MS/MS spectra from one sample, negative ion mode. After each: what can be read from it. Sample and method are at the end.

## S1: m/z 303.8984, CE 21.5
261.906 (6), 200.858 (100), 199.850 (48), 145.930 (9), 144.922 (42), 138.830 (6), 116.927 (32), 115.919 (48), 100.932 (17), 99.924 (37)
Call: Reads as inorganic or metal-containing ion. RT = 40.2 min

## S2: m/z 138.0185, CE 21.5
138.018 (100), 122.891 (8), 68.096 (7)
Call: Reads as inorganic or metal-containing ion. This scan alone may not settle the call. RT = 39.9 min

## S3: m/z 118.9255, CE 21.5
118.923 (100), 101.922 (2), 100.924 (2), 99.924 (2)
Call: Reads as inorganic or metal-containing ion. RT = 40.0 min

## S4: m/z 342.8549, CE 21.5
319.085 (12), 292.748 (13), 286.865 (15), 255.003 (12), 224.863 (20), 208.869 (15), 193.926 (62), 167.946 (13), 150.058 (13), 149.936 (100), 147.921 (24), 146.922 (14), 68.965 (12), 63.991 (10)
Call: Reads as inorganic or metal-containing ion. RT = 39.9 min

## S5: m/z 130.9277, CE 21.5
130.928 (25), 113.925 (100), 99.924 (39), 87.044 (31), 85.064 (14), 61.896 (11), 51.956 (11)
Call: Reads as inorganic or metal-containing ion. RT = 40.0 min

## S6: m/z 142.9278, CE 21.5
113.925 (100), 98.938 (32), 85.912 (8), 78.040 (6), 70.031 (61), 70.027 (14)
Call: Reads as inorganic or metal-containing ion. This scan alone may not settle the call. RT = 40.0 min

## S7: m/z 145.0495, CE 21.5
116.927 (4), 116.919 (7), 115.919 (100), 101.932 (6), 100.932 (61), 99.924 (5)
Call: Reads as inorganic or metal-containing ion. The spectrum may be mixed. RT = 40.2 min

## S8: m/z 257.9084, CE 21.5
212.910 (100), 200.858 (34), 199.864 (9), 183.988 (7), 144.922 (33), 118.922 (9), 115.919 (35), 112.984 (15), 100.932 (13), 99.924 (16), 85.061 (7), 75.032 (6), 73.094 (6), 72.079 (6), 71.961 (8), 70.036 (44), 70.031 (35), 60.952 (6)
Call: Reads as inorganic or metal-containing ion. RT = 40.0 min

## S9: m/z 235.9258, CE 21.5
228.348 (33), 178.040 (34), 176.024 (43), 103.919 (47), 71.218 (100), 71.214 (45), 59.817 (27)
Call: Reads as inorganic or metal-containing ion. This scan alone may not settle the call. RT = 40.1 min

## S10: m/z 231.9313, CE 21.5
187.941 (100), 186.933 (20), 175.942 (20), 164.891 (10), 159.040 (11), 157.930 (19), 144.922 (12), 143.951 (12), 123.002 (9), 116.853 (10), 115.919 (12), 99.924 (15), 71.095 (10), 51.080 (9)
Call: Reads as inorganic or metal-containing ion. RT = 40.2 min

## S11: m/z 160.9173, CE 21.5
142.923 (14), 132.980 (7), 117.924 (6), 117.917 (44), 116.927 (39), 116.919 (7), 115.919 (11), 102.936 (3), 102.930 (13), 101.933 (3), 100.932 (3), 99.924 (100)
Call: Reads as inorganic or metal-containing ion. The spectrum may be mixed. RT = 39.9 min

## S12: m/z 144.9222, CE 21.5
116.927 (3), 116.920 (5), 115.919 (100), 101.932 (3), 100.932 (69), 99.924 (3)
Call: Reads as inorganic or metal-containing ion. RT = 40.2 min

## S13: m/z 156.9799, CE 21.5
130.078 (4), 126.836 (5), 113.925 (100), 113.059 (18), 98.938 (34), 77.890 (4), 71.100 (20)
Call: Reads as inorganic or metal-containing ion. RT = 40.1 min

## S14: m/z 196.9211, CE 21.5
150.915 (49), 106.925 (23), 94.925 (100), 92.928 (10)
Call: Reads as inorganic or metal-containing ion. This scan alone may not settle the call. RT = 40.1 min

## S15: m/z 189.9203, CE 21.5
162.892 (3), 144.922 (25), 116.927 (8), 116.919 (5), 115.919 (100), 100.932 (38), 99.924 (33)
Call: Reads as inorganic or metal-containing ion. RT = 40.2 min

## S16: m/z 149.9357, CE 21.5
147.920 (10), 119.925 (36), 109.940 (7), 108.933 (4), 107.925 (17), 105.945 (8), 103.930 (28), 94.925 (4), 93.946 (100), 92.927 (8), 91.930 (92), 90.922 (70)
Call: Reads as inorganic or metal-containing ion. RT = 40.2 min

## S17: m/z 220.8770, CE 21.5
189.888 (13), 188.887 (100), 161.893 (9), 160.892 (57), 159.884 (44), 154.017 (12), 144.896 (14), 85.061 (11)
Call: Reads as inorganic or metal-containing ion. RT = 40.0 min

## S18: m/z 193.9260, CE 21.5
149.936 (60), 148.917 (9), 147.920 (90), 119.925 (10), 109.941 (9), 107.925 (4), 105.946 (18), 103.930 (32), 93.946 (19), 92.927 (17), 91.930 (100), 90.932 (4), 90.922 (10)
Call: Reads as inorganic or metal-containing ion. RT = 40.0 min

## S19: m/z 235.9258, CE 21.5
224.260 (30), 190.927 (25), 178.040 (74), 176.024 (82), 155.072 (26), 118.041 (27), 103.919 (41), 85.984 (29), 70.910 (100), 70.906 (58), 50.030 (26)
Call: Reads as inorganic or metal-containing ion. RT = 40.0 min

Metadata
Sample origin: Solanum lycopersicum
Mass spectrometer: Thermo Q Exactive Plus Orbitrap
Preparation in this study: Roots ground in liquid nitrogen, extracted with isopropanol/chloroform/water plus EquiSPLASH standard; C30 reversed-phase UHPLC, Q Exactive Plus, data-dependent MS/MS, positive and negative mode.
This injection: treatment: control (no waterlogging); method: C30 reversed phase, negative mode; extract: isopropanol/chloroform/methanol lipid extraction; material: roots; strain: Moneymaker
Dataset: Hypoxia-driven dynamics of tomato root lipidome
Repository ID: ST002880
